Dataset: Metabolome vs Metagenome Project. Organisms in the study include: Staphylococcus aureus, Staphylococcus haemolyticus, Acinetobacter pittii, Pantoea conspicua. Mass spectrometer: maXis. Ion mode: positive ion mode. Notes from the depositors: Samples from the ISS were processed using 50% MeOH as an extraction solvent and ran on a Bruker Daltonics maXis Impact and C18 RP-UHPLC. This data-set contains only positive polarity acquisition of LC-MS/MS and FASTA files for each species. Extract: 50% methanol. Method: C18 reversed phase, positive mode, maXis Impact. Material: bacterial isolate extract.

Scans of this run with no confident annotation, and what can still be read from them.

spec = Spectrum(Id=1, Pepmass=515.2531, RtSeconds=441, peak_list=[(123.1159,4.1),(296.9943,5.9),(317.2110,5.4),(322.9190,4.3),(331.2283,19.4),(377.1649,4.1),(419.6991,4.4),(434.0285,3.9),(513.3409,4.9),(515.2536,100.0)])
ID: Fragments with one fitting formula: 123.1159 C9H15+.

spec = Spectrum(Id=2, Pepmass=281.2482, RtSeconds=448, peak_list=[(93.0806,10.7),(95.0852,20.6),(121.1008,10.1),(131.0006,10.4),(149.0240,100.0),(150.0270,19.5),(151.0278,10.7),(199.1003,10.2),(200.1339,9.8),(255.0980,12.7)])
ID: Best ion formula, uncertain: C18H33O2+. Much of the strong signal is not assigned to this ion.

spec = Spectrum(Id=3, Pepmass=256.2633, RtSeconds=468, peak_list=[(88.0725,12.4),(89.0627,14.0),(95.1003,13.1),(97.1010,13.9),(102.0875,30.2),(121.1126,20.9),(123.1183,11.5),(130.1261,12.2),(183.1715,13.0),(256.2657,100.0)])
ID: Fragments with one fitting formula: 97.1010 C7H13+.

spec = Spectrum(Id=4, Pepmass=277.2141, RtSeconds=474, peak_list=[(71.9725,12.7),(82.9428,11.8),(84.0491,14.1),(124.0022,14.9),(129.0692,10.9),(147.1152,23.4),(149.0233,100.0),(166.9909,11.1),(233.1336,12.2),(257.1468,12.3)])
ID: Unknown.

spec = Spectrum(Id=5, Pepmass=475.2977, RtSeconds=482, peak_list=[(251.0472,100.0,"C12H12O4P+"),(252.0497,12.3),(307.1096,72.6,"C16H20O4P+"),(308.1152,20.1),(325.1199,12.3),(363.1706,67.6,"C20H28O4P+"),(364.1749,23.5),(429.2956,10.3),(473.3385,10.1),(475.3000,10.6,"precursor")])
ID: Best ion formula, uncertain: C28H44O4P+. (p = 0.88).
Candidates for C28H43O4P [M+H]+, with the chance of each: bis(4-tert-butylphenyl) 2-ethylhexyl phosphate, CCCCC(CC)COP(=O)(Oc1ccc(C(C)(C)C)cc1)Oc1ccc(C(C)(C)C)cc1: 0.21; CC(C)(C)CC(C)(C)c1ccc(OP(=O)(O)Oc2ccc(C(C)(C)CC(C)(C)C)cc2)cc1: 0.18; bis(2,4-ditert-butylphenyl) hydrogen phosphate, CC(C)(C)c1ccc(OP(=O)(O)Oc2ccc(C(C)(C)C)cc2C(C)(C)C)c(C(C)(C)C)c1: 0.03; not listed: 0.58

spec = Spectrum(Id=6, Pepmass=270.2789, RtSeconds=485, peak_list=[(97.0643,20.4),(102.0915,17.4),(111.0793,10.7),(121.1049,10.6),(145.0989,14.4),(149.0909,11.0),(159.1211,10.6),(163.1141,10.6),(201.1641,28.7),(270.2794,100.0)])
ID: Best ion formula, uncertain: C17H36NO+.

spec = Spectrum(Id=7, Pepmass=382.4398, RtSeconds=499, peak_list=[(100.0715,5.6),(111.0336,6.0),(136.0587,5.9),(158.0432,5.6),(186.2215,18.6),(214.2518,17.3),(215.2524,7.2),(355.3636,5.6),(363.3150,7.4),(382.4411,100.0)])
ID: Best ion formula, uncertain: C26H56N+.

spec = Spectrum(Id=8, Pepmass=282.2209, RtSeconds=500, peak_list=[(116.1094,5.3),(132.9601,5.3),(134.0969,100.0,"C9H12N+"),(135.1009,13.4),(171.1082,6.7),(210.1275,15.1,"C15H16N+ (C5H12 lost)"),(211.1374,18.5),(211.1740,5.2),(212.1359,7.9),(282.2214,58.3,"precursor")])
ID: Tentatively DBDPA, CC(C)(C)c1ccc(Nc2ccc(C(C)(C)C)cc2)cc1 (C20H27N, [M+H]+). (p = 0.52).
Candidates for C20H27N [M+H]+, with the chance of each: DBDPA, CC(C)(C)c1ccc(Nc2ccc(C(C)(C)C)cc2)cc1: 0.52; N-phenyl-4-(2,4,4-trimethylpentan-2-yl)aniline, CC(C)(C)CC(C)(C)c1ccc(Nc2ccccc2)cc1: 0.16; not listed: 0.32

spec = Spectrum(Id=9, Pepmass=406.3287, RtSeconds=512, peak_list=[(80.9452,13.2),(135.1165,13.6,"C10H15+"),(268.9071,10.6),(339.2178,12.2),(349.2591,10.7),(360.3235,100.0,"C22H43NNaO+ (CH2O2 lost)"),(360.3914,11.7),(361.3281,38.0),(373.2408,12.7),(406.3282,51.4,"precursor")])
ID: Best ion formula, uncertain: C23H45NNaO3+. This ion alone may not settle the call. (p = 0.82)

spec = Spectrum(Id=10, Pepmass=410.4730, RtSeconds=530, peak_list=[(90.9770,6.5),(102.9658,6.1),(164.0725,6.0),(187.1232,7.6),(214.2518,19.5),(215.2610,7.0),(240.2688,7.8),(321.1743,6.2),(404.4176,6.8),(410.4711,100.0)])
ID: Best ion formula, uncertain: C28H60N+.

spec = Spectrum(Id=11, Pepmass=512.5012, RtSeconds=549, peak_list=[(88.0711,12.3),(102.0894,10.4),(228.2301,32.8),(256.2634,95.9,"C16H34NO+"),(257.2691,22.6),(274.2809,19.0),(283.2628,100.0,"C18H35O2+"),(284.2618,30.9),(327.2308,11.4),(512.5054,72.3,"precursor")])
ID: Composition C32H66NO3+; not identified further. This scan alone may not settle the call. (p = 0.92)

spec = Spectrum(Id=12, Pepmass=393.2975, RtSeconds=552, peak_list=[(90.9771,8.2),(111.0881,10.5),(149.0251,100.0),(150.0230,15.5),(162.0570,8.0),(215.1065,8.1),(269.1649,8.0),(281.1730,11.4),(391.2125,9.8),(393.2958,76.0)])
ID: Best ion formula, uncertain: C22H42NaO4+. This spectrum alone may not be enough to confirm it. Much of the strong signal is not assigned to this ion.

spec = Spectrum(Id=13, Pepmass=247.1675, RtSeconds=557, peak_list=[(74.8836,8.4),(124.0865,100.0,"C6H10N3+"),(124.1107,8.1),(125.0894,14.3),(130.0671,8.2),(148.0871,33.3,"C8H10N3+ (C4H9N3 lost)"),(149.1039,9.3),(165.1157,16.0),(173.0981,9.8),(245.2100,9.8)])
ID: Best ion formula, uncertain: C12H19N6+. This scan alone may not settle the call. (p = 0.77)

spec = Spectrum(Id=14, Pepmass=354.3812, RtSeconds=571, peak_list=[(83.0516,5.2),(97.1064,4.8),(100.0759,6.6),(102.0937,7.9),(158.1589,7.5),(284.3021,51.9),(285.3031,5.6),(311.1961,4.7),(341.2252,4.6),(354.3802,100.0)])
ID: Fragments with one fitting formula: 100.0759 C5H10NO+.

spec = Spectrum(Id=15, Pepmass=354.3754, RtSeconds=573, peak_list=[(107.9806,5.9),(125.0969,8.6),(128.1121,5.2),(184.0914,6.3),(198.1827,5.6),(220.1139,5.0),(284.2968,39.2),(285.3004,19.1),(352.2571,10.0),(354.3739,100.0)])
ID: Best ion formula, uncertain: C23H48NO+. This scan alone may not settle the call.

spec = Spectrum(Id=16, Pepmass=394.3461, RtSeconds=590, peak_list=[(134.0963,17.5,"C9H12N+"),(135.0996,2.6),(322.2524,2.6,"C23H32N+ (piece *C(C)(C)c1ccc(Nc2ccc(C(C)(C)CC(C)(C)C)cc2)cc1)"),(323.2584,4.7,"C23H33N+•"),(324.2642,0.8),(355.2486,0.5),(394.3465,100.0,"precursor")])
ID: Likely DODPA, CC(C)(C)CC(C)(C)c1ccc(Nc2ccc(C(C)(C)CC(C)(C)C)cc2)cc1 (C28H43N, [M+H]+). Likely class: Benzene and substituted derivatives. (p = 0.71).
Candidates for C28H43N [M+H]+, with the chance of each: DODPA, CC(C)(C)CC(C)(C)c1ccc(Nc2ccc(C(C)(C)CC(C)(C)C)cc2)cc1: 0.71; CCCCCC(C)(C)c1ccc(Nc2ccc(C(C)(C)CCCCC)cc2)cc1: 0.12; CCC(C)(C)C(C)(C)c1ccc(Nc2ccc(C(C)(C)C(C)(C)CC)cc2)cc1: 0.04; not listed: 0.13

spec = Spectrum(Id=17, Pepmass=247.1669, RtSeconds=590, peak_list=[(86.8662,8.2),(103.0424,11.4,"C7H5N+•"),(107.0611,9.0,"C6H7N2+"),(124.0864,100.0,"C6H10N3+"),(125.0889,10.7),(144.0807,8.8),(148.0855,36.6),(165.1073,8.5),(166.1133,9.5),(190.0442,10.3)])
ID: Best ion formula, uncertain: C12H19N6+. This spectrum alone may not be enough to confirm it. (p = 0.75)

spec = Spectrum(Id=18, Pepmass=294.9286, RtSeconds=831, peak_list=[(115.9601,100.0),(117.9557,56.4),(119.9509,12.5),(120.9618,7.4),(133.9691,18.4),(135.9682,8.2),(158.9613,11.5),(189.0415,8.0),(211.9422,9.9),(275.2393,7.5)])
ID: Reads as inorganic or metal-containing ion. (p = 0.65)

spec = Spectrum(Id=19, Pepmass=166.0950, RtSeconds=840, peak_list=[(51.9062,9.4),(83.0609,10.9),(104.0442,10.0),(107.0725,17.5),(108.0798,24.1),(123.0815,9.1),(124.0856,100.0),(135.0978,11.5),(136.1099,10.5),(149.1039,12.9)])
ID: Fragments with one fitting formula: 108.0798 C7H10N+, 83.0609 C4H7N2+.

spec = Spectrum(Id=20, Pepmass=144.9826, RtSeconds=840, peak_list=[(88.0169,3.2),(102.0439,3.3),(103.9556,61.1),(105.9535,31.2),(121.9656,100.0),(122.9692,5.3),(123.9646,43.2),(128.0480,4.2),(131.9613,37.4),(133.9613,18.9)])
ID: Reads as inorganic or metal-containing ion. (p = 0.80)
